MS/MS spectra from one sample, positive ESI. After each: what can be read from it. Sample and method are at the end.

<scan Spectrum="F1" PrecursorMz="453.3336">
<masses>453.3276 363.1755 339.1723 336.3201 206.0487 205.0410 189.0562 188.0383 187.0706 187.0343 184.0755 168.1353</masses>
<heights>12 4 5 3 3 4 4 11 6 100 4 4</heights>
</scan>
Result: Best ion formula, uncertain: C28H46NaO3+. Another ion of the same compound would help confirm this. Much of the strong signal is not assigned to this ion. RT 659 s.

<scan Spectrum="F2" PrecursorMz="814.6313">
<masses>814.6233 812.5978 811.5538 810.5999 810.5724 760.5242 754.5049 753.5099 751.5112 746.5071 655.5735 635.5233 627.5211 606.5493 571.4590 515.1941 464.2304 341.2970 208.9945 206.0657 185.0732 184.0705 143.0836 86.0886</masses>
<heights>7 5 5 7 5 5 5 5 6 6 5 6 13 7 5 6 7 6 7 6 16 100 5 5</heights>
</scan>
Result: Ion formula C46H89NO8P+; adduct and structure open. RT 667 s.

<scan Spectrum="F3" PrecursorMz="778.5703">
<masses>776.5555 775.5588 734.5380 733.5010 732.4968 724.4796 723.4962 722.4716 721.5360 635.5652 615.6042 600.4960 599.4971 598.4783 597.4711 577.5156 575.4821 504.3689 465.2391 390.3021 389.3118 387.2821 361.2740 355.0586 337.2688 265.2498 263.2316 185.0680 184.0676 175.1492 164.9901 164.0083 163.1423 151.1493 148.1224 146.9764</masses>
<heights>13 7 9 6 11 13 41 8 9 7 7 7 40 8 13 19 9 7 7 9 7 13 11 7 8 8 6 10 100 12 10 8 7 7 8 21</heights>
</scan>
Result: Best ion formula, uncertain: C45H81NO7P+. Much of the strong signal is not assigned to this ion. RT 670 s.

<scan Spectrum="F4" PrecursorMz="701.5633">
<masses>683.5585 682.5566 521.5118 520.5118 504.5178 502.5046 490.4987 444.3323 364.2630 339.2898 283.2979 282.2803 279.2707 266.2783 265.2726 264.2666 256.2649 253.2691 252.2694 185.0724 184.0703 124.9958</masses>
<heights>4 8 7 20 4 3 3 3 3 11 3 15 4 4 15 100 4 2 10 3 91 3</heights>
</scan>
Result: Ion C39H78N2O6P+, likely [M+H]+ of C39H77N2O6P; structure open. This scan alone may not settle the call. (p = 0.81). RT 656 s.
Assigned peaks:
  m/z 282.2803 C18H36NO+
  m/z 264.2666 C18H34N+
  m/z 252.2694 C17H34N+

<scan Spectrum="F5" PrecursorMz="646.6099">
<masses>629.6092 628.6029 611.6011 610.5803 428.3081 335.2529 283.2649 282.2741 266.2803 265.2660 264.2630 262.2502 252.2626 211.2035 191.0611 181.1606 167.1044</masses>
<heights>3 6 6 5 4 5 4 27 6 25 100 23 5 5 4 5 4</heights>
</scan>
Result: Ion formula C42H80NO3+; adduct and structure open. This scan alone may not settle the call. Much of the strong signal is not assigned to this ion. RT 670 s.

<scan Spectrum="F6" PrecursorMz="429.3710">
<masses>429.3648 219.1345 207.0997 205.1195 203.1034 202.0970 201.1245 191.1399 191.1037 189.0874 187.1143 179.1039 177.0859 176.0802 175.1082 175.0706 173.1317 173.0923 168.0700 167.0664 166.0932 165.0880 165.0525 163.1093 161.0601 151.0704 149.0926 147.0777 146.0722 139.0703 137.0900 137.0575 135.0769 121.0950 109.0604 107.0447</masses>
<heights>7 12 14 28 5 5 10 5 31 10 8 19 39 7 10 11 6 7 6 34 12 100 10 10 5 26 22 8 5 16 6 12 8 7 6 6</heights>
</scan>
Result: Ion formula C29H49O2+; adduct and structure open. This scan alone may not settle the call. Much of the strong signal is not assigned to this ion. RT 661 s.

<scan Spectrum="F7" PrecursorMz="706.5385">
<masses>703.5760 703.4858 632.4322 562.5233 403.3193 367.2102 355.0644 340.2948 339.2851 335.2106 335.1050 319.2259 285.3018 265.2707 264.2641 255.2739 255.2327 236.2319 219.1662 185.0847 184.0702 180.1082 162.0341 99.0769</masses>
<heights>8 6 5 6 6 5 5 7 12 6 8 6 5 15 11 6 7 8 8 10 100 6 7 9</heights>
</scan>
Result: Best ion formula, uncertain: C38H77NO8P+. RT 659 s.

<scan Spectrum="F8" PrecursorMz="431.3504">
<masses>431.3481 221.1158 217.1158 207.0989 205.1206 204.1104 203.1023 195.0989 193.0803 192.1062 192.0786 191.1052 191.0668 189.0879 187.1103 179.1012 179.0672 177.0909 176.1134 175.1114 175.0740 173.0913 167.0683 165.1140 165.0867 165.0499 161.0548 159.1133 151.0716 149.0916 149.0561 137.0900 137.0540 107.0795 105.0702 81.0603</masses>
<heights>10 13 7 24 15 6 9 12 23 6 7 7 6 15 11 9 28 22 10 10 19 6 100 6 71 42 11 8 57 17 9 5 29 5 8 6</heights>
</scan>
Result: Best ion formula, uncertain: C28H47O3+. This scan alone may not settle the call. Much of the strong signal is not assigned to this ion. RT 660 s.

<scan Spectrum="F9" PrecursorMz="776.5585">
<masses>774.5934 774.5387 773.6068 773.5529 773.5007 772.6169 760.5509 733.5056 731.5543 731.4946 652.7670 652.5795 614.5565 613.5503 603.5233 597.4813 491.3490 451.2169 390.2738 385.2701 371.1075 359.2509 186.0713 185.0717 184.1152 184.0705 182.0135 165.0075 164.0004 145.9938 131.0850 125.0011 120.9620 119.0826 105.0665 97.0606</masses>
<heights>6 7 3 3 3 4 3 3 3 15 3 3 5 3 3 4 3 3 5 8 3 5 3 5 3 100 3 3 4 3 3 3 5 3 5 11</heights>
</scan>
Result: Best ion formula, uncertain: C45H79NO7P+. RT 660 s.

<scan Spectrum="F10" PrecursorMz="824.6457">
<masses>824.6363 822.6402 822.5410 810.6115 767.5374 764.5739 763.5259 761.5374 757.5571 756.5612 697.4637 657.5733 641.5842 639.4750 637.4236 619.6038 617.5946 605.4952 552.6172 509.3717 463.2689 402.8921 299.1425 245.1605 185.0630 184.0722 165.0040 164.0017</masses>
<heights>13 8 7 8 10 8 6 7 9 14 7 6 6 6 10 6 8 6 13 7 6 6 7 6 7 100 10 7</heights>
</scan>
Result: Ion C48H91NO7P+, likely [M+H]+ of C48H90NO7P; structure open. This scan alone may not settle the call. (p = 0.72). RT 679 s.
Assigned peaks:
  m/z 641.5842 C43H77O3+
  m/z 639.4750 C37H68O6P+
  m/z 619.6038 C41H79O3+
  m/z 509.3717 C30H54O4P+

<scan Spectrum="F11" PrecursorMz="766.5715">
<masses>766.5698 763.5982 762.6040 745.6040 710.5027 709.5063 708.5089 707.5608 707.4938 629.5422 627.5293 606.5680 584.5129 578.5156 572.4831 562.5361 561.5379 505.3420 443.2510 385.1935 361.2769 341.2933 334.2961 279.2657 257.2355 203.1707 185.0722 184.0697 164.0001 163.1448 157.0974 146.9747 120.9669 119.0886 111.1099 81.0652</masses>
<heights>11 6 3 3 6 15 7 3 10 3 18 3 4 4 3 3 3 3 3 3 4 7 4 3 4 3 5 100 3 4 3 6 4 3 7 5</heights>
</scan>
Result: Ion formula C44H81NO7P+; adduct and structure open. RT 662 s.

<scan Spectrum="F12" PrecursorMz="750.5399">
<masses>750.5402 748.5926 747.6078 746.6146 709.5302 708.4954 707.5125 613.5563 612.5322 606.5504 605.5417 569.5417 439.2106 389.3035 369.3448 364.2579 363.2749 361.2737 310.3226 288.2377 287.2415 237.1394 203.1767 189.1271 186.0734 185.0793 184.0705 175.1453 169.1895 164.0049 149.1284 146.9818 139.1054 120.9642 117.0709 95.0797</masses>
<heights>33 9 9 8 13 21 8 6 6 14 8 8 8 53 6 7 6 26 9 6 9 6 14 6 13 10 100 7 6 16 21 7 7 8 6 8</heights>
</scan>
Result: Best ion formula, uncertain: C43H77NO7P+. RT 660 s.

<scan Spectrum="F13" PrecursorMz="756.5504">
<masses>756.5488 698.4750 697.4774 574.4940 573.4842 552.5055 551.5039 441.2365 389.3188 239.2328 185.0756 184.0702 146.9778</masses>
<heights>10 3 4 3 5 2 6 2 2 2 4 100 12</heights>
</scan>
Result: Ion formula C42H79NO8P+; adduct and structure open. This scan alone may not settle the call. RT 675 s.

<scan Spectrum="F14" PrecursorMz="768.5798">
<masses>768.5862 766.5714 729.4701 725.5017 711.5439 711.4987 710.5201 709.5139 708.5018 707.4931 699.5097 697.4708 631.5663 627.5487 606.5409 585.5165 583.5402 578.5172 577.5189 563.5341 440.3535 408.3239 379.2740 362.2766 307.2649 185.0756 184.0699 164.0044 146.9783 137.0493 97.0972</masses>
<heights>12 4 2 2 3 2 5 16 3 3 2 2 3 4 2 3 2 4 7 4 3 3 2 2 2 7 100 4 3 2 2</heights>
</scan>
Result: Best ion formula, uncertain: C42H84NNaO7P+. This scan alone may not settle the call. (p = 0.62). RT 682 s.
Assigned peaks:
  m/z 768.5862 precursor
  m/z 709.5139 C39H75NaO7P+ (loss of C3H9N)

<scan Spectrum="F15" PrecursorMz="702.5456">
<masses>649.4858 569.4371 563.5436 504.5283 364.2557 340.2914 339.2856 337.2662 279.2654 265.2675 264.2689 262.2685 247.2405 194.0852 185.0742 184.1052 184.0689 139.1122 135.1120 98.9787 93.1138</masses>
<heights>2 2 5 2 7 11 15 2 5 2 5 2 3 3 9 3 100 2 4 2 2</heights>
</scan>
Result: Ion formula C39H77NO7P+; adduct and structure open. This scan alone may not settle the call. RT 670 s.

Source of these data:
Organism: Homo sapiens
MS platform: maXis
Study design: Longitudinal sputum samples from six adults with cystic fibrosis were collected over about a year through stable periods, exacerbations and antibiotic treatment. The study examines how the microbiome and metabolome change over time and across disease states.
Sample: clinical group: cystic fibrosis; material: sputum; extract: ethyl acetate and methanol; method: Bruker maXis Impact II, C18 reversed-phase LC-MS/MS
Data set: Longitudinal CF Sputum Samples
Keywords: Cystic Fibrosis
